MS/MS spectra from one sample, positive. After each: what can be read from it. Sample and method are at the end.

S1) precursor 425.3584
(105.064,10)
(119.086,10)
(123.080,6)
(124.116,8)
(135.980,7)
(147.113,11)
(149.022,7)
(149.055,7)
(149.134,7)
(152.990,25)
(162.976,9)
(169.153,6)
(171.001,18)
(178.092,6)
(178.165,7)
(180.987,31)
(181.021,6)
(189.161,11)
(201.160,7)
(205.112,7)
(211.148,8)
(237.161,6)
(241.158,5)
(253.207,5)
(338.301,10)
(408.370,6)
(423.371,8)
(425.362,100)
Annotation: Small ions: 123.080 C8H11O+, 119.086 C9H11+. No confident formula. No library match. Retention time: 601 s.

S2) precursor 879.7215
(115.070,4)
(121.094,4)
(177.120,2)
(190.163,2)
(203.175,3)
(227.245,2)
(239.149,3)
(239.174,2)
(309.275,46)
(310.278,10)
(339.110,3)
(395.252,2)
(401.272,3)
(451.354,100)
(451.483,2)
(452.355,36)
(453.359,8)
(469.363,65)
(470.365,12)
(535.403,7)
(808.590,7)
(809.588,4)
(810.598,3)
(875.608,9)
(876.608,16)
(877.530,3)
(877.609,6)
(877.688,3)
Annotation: Ion formula probably C58H96NaO4+. This scan alone may not settle the call. Estimated probability 0.73. Retention time: 604 s.

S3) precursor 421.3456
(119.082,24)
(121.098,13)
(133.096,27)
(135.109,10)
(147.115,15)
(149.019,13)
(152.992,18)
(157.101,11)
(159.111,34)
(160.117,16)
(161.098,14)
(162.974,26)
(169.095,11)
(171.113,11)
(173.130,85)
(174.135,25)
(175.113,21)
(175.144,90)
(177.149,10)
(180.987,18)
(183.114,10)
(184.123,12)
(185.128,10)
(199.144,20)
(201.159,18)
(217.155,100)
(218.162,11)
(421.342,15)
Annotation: Ion formula probably C30H45O+. This scan alone may not settle the call. Much of the strong signal is not assigned to this ion. Retention time: 608 s.

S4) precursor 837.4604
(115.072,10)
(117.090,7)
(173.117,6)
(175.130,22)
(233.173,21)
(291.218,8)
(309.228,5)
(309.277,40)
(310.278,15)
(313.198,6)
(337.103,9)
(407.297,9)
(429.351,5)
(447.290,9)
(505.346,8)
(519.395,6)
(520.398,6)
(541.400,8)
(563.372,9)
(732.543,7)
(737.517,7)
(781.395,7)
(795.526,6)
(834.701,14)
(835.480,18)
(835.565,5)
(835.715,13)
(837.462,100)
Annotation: Neutral losses: C4H8 to 781.395. Small ions: 173.117 C9H17O3+. No confident formula. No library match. Retention time: 608 s.

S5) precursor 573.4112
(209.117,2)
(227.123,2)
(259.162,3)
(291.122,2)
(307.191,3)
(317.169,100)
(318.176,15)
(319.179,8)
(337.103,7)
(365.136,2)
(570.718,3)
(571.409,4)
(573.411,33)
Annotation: Ion formula probably C33H58NaO6+. This scan alone may not settle the call. Retention time: 611 s.

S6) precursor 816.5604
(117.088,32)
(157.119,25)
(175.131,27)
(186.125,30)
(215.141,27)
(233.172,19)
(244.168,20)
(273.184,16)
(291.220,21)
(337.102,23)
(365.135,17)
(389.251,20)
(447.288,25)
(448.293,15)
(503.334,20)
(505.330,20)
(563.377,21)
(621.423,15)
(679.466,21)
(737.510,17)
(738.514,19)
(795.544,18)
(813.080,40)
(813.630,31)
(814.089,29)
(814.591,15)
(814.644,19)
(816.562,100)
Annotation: Neutral losses: C6H6 to 738.514. No confident formula. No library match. Retention time: 595 s.

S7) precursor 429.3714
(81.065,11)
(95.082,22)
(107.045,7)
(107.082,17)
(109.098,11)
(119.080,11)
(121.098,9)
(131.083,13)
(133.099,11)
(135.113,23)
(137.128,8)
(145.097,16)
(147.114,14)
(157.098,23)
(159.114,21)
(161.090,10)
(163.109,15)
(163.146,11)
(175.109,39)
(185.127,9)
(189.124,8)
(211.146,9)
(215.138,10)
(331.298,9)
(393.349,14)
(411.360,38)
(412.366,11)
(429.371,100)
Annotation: Neutral losses: H2O to 411.360, 2 H2O to 393.349. Composition C29H49O2+; not identified further. This scan alone may not settle the call. Much of the strong signal is not assigned to this ion. Retention time: 604 s.

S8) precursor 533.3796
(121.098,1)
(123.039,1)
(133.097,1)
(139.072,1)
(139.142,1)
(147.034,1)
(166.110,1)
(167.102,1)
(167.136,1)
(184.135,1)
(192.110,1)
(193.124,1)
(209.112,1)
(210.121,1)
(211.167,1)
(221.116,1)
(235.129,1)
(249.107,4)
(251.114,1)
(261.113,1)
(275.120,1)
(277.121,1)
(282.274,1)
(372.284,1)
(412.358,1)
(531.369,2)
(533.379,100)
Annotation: Ion formula probably C30H54NaO6+. This ion alone may not settle the call. Retention time: 597 s.

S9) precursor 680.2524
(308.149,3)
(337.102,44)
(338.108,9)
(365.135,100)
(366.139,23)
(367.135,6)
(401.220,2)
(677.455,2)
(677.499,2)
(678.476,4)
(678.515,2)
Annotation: Candidate ion formulas, none certain: C30H43NNaO15+ (84% of fragment height). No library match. Retention time: 603 s.

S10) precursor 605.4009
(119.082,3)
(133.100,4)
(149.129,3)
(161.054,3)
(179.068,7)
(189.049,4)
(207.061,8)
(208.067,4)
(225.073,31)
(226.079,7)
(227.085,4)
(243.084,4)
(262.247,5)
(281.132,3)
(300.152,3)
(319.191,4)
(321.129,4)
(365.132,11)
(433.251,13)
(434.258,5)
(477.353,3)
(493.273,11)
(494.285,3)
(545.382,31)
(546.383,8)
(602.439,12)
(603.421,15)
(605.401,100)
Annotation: Neutral losses: C2H4O2 to 545.382. Ion formula probably C33H58NaO8+. This scan alone may not settle the call. Estimated probability 0.76. Retention time: 610 s.

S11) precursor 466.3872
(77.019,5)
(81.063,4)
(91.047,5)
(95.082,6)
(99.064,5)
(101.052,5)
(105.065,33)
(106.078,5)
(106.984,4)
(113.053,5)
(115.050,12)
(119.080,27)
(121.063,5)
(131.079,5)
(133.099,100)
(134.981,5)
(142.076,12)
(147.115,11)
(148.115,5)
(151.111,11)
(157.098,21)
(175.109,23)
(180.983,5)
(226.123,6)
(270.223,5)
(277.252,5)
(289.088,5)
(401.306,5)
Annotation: Ion formula probably C28H52NO4+. Much of the strong signal is not assigned to this ion. Retention time: 610 s.

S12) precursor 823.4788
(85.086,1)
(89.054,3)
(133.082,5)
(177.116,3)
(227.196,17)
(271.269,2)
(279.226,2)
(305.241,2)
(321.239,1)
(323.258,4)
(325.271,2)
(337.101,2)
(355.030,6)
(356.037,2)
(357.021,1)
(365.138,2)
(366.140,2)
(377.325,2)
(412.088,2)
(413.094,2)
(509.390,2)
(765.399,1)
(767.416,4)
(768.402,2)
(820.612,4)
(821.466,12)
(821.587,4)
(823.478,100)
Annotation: Neutral losses: C4H8 to 767.416. Ion formula probably C42H72NaO14+. This scan alone may not settle the call. Retention time: 605 s.

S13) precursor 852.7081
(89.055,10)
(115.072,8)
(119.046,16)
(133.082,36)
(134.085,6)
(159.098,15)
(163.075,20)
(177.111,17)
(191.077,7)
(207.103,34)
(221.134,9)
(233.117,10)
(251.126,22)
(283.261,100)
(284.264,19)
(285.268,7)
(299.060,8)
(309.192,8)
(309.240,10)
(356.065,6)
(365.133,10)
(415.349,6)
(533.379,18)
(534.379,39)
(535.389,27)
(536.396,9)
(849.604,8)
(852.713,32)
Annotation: Ion formula probably C54H94NO6+. This scan alone may not settle the call. Estimated probability 0.72. Retention time: 598 s.

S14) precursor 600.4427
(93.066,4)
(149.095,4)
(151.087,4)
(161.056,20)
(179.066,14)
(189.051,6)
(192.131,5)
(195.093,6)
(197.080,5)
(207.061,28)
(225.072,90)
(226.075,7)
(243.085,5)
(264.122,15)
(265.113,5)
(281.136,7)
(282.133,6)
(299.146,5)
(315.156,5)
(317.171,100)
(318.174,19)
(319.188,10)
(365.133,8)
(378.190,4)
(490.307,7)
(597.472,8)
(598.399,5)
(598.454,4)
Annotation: Ion formula probably C33H62NO8+. This scan alone may not settle the call. Much of the strong signal is not assigned to this ion. Retention time: 611 s.

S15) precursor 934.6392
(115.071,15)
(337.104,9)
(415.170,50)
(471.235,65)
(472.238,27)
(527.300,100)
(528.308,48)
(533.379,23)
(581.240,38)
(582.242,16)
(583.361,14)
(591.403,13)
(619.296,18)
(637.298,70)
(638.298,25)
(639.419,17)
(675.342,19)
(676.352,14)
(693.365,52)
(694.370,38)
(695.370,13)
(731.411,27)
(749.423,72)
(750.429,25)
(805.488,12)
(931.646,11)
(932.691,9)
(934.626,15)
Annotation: Ion formula probably C56H88NO10+. Estimated probability 0.48. Retention time: 599 s.

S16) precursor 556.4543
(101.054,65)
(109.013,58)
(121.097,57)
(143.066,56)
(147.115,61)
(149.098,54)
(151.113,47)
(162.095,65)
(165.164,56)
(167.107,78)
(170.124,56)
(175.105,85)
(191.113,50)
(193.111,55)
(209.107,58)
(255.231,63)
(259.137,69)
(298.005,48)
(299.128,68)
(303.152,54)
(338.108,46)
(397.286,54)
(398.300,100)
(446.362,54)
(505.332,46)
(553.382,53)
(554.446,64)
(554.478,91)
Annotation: Ion formula probably C32H62NO6+. Retention time: 596 s.

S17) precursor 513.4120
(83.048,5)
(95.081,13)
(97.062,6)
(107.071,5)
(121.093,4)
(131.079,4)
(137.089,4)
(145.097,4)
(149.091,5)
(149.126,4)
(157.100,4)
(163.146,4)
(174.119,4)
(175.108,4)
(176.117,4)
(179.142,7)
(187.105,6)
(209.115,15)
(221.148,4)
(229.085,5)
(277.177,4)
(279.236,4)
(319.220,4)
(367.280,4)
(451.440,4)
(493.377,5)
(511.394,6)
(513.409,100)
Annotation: Small ions: 149.091 C5H13N2O3+. No confident formula. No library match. Retention time: 599 s.

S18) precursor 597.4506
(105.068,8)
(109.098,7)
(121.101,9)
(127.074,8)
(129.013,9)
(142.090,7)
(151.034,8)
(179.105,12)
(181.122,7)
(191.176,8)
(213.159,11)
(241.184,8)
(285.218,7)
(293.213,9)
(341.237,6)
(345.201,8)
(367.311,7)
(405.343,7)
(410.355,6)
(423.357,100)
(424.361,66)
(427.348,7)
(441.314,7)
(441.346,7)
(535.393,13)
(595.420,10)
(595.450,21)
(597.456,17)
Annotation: Ion formula probably C38H61O5+. This scan alone may not settle the call. Much of the strong signal is not assigned to this ion. Retention time: 601 s.

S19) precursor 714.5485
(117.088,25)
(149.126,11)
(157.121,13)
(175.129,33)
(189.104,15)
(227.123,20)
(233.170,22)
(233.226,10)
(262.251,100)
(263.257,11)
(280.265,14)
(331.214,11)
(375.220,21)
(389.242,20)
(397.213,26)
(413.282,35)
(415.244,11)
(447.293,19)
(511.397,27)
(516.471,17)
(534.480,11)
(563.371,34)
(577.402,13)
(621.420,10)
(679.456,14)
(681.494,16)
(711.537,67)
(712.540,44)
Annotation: Likely formula C40H75NO9 ([M+H]+, ion C40H76NO9+). Retention time: 602 s.

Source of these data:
Species: Homo sapiens
MS platform: maXis
Study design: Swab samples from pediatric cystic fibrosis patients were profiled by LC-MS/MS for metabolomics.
Clinical group: pediatric cystic fibrosis
Method: maXis LC-MS/MS
Title: Pediatric CF samples
Keywords: Cystic fibrosis, pediatric
Repository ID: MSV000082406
